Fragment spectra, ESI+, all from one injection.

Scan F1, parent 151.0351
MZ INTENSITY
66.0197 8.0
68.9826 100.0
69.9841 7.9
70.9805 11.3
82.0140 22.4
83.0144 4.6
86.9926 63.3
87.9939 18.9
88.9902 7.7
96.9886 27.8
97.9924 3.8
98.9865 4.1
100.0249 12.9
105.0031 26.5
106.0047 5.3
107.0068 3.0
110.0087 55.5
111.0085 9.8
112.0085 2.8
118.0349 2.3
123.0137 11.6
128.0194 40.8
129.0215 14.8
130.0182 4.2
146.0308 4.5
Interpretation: Probably not a sample metabolite as such: magnesium adduct ion, MgC5H7N2O2+. Eluted at 13 s.

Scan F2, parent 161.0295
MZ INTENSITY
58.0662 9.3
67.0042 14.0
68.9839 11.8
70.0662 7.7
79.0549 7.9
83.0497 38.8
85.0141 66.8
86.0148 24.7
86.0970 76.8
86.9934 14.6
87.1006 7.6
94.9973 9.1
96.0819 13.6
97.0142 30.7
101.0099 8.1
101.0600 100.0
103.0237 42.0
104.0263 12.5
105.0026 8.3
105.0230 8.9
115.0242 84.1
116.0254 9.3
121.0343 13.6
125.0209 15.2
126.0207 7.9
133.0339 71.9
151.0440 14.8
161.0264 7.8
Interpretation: Neutral losses: CO to 133.0339, CH2O2 to 115.0242, CH2O2 + H2O to 97.0142. No confident formula. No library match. Eluted at 15 s.

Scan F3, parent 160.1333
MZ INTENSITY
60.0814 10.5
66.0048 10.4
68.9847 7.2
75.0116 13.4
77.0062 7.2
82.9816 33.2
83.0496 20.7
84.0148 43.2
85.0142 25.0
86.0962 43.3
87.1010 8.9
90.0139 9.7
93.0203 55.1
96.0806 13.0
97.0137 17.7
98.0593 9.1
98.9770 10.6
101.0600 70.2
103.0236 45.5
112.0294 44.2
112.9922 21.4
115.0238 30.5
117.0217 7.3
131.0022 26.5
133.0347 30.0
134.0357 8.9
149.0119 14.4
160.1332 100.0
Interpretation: Composition C8H18NO2+; not identified further. Some main peaks are unassigned, so the spectrum may be mixed. Eluted at 16 s.

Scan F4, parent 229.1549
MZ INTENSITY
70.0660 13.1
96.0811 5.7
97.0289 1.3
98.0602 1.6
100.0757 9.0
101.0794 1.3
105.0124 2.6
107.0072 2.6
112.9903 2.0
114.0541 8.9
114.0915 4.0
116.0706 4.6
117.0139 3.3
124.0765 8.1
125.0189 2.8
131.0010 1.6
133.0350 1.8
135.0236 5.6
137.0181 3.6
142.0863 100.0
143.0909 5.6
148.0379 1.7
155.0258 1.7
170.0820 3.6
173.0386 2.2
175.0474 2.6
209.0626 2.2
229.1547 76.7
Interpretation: Tentatively Tmap, CC(C(=O)N1CCCC1C(=O)[O-])[N+](C)(C)C (C11H21N2O3, [M]+). Likely class: Carboxylic acids and derivatives. This scan alone may not settle the call. Eluted at 16 s.
Ranked candidates for C11H20N2O3 [M]+: Tmap, CC(C(=O)N1CCCC1C(=O)[O-])[N+](C)(C)C: 65%; none of these: 35%
Annotated peaks: 229.1547 precursor; 142.0863 C7H12NO2+ loss of C4H9NO; 124.0765 C7H10NO+ loss of C4H11NO2; 116.0706 C5H10NO2+ loss of C6H11NO; 114.0915 C6H12NO+ loss of C5H9NO2; 100.0757 C5H10NO+ loss of C6H11NO2; 96.0811 C6H10N+ loss of C5H11NO3; 70.0660 C4H8N+ loss of C7H13NO3

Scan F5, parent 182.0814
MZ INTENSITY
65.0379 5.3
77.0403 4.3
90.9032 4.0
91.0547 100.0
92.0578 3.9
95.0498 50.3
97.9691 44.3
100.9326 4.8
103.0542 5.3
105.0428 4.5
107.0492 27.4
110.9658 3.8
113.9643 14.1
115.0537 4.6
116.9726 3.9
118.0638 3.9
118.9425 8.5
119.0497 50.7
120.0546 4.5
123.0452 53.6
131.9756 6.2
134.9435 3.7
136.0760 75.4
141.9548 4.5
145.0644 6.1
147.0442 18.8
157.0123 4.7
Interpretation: Likely Tyrosine, NC(Cc1ccc(O)cc1)C(=O)O (C9H11NO3, [M+H]+). Eluted at 23 s.
Ranked candidates for C9H11NO3 [M+H]+: Tyrosine, NC(Cc1ccc(O)cc1)C(=O)O: 88%; none of these: 12%
Annotated peaks: 147.0442 C9H7O2+ loss of H2O + NH3; 136.0760 C8H10NO+ tyrosine immonium; 119.0497 C8H7O+ loss of CH5NO2; 107.0492 C7H7O+ hydroxybenzyl; 103.0542 C8H7+ loss of CH5NO3; 95.0498 C6H7O+ from *c1ccc(O)cc1; 91.0547 C7H7+ benzyl/tropylium; 65.0379 C5H5+ loss of C4H7NO3

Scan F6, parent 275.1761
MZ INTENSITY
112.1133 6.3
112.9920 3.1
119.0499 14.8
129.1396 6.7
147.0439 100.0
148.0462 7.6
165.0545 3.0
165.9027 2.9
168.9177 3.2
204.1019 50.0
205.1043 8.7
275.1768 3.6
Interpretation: Likely O=C(C=Cc1ccc(O)cc1)NCCCN1CCCC1 (C16H22N2O2, [M+H]+). Likely class: Cinnamic acids and derivatives. Eluted at 142 s.
Ranked candidates for C16H22N2O2 [M+H]+: O=C(C=Cc1ccc(O)cc1)NCCCN1CCCC1: 74%; none of these: 26%
Annotated peaks: 275.1768 precursor; 204.1019 C12H14NO2+ from *CCCNC(=O)C=Cc1ccc(O)cc1; 147.0439 C9H7O2+ coumaroyl acylium; 129.1396 C7H17N2+ from *NCCCN1CCCC1; 119.0499 C8H7O+ from *C=Cc1ccc(O)cc1

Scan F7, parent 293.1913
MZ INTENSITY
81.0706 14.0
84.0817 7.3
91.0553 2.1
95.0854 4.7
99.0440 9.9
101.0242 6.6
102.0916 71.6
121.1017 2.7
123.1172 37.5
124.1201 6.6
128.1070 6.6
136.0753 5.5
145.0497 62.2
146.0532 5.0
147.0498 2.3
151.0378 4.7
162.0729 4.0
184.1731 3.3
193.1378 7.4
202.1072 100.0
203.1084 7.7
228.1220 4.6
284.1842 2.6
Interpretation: By mass alone: 128.1070 C7H14NO+, 123.1172 C9H15+, 102.0916 C5H12NO+, 81.0706 C6H9+. No confident formula. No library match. Eluted at 143 s.

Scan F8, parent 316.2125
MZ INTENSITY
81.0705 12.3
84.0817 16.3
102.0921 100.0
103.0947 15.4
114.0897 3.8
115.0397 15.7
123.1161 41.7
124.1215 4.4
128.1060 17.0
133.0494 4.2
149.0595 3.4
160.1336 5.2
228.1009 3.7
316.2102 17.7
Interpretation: Ion C16H30NO5+, likely [M+H]+ of C16H29NO5; structure open. This scan alone may not settle the call. Eluted at 144 s.
Ranked candidates for C16H29NO5 [M+H]+: COC(=O)CCC(=O)OCCN1C(C)(C)CC(O)CC1(C)C: 17%; none of these: 83%
Annotated peaks: 316.2102 precursor; 160.1336 C8H18NO2+ loss of C8H12O3; 133.0494 C5H9O4+ loss of C11H21NO; 123.1161 C9H15+ loss of C7H15NO5; 115.0397 C5H7O3+; 102.0921 C5H12NO+; 84.0817 C5H10N+; 81.0705 C6H9+

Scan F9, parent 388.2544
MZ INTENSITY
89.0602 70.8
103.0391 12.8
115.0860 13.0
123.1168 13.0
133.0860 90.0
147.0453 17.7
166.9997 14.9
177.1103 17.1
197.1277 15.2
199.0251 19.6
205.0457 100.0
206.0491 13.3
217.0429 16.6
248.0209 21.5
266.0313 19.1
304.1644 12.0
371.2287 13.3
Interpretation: Best ion formula, uncertain: C16H38NO9+. Eluted at 149 s.

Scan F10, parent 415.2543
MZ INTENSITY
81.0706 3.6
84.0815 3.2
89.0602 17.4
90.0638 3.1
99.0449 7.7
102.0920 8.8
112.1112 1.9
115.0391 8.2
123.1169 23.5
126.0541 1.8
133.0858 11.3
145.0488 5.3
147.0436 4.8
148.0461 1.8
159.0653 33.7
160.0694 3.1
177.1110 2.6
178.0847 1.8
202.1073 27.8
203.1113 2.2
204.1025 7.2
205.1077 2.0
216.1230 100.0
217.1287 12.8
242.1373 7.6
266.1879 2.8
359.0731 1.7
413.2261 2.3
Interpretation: Composition C18H39O10+; not identified further. Some main peaks are unassigned, so the spectrum may be mixed. Eluted at 152 s.

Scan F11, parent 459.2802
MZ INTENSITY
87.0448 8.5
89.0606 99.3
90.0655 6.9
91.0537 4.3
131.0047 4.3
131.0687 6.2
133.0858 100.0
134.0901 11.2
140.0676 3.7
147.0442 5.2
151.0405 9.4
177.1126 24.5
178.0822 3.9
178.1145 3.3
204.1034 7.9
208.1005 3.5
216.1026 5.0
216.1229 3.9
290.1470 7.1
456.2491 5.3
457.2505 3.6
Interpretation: Likely decaethylene glycol, OCCOCCOCCOCCOCCOCCOCCOCCOCCOCCO (C20H42O11, [M+H]+). This scan alone may not settle the call. Eluted at 153 s.
Ranked candidates for C20H42O11 [M+H]+: decaethylene glycol, OCCOCCOCCOCCOCCOCCOCCOCCOCCOCCO: 76%; none of these: 24%
Annotated peaks: 177.1126 C8H17O4+ from *CCOCCOCCOCCO; 147.0442 C9H7O2+; 133.0858 C6H13O3+ from *CCOCCOCCO; 91.0537 C7H7+; 89.0606 C4H9O2+ from *CCOCCO; 87.0448 C4H7O2+

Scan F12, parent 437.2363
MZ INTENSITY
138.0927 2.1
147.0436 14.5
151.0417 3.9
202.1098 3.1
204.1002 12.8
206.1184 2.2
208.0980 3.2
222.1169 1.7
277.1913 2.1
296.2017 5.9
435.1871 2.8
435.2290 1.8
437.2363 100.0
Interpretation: Best ion formula, uncertain: C18H38NaO10+. This ion alone may not settle the call. Eluted at 154 s.

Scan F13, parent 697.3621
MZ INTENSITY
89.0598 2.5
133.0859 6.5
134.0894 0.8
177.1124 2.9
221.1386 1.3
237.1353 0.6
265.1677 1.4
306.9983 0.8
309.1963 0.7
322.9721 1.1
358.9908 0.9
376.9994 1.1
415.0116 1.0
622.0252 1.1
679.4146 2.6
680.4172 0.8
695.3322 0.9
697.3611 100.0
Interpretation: By mass alone: 133.0859 C6H13O3+, 89.0598 C4H9O2+. Often a marker: 133.0859 (polyethylene glycol unit), 89.0598 (polyethylene glycol unit); isomers are possible. No confident formula. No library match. Eluted at 161 s.

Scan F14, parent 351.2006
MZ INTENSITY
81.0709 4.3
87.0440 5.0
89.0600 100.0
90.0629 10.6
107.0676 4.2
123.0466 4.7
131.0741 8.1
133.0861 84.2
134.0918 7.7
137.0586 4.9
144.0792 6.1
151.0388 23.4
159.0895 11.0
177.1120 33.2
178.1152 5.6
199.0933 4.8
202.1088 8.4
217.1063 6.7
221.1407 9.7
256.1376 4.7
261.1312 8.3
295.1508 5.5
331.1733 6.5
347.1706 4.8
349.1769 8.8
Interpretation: By mass alone: 133.0861 C6H13O3+, 89.0600 C4H9O2+. Often a marker: 133.0861 (polyethylene glycol unit), 89.0600 (polyethylene glycol unit); isomers are possible. Candidate ion formulas, none certain: C16H31O8+ 0.24. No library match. Eluted at 162 s.

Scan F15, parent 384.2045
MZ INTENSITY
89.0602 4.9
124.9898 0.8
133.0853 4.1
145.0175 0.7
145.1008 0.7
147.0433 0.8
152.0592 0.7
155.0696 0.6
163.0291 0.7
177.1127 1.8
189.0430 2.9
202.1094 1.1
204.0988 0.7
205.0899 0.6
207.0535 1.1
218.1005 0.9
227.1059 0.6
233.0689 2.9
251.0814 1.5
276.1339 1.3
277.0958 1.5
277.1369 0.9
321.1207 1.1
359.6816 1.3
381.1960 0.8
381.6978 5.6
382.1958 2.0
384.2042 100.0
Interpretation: By mass alone: 145.1008 C11H13+, 89.0602 C4H9O2+. Often a marker: 89.0602 (polyethylene glycol unit); isomers are possible. No confident formula. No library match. Eluted at 163 s.

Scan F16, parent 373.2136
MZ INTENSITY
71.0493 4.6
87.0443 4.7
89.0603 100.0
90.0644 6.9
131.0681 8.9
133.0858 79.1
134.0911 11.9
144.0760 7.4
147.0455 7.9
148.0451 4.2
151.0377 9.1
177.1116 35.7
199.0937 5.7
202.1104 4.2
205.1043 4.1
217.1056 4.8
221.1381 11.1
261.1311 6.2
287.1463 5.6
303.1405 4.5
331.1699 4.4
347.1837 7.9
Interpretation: Probably not a sample metabolite as such: magnesium adduct ion, MgC17H35NO4S+. Eluted at 163 s.

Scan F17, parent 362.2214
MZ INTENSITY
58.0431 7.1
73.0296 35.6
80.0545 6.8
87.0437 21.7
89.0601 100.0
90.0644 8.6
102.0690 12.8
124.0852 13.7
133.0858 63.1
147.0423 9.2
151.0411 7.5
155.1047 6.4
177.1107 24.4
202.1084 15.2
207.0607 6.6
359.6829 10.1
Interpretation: By mass alone: 89.0601 C4H9O2+, 87.0437 C4H7O2+. Often a marker: 89.0601 (polyethylene glycol unit); isomers are possible. No confident formula. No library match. Eluted at 164 s.

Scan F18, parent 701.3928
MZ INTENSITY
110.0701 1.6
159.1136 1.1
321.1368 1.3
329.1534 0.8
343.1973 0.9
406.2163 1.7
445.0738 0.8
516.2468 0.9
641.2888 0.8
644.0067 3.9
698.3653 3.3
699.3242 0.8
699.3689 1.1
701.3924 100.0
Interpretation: Composition C30H62NaO16+; not identified further. This ion alone may not settle the call. Eluted at 164 s.

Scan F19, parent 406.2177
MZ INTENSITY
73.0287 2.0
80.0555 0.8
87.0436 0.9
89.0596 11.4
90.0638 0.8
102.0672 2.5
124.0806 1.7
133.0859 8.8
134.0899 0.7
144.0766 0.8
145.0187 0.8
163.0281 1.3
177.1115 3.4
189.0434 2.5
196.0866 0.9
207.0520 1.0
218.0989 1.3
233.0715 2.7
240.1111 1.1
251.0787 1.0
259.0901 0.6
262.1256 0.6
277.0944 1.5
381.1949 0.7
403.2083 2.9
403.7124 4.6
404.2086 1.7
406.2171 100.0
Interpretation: By mass alone: 144.0766 C5H10N3O2+, 133.0859 C6H13O3+, 89.0596 C4H9O2+, 87.0436 C4H7O2+, 73.0287 C3H5O2+. Often a marker: 133.0859 (polyethylene glycol unit), 89.0596 (polyethylene glycol unit); isomers are possible. No confident formula. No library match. Eluted at 164 s.
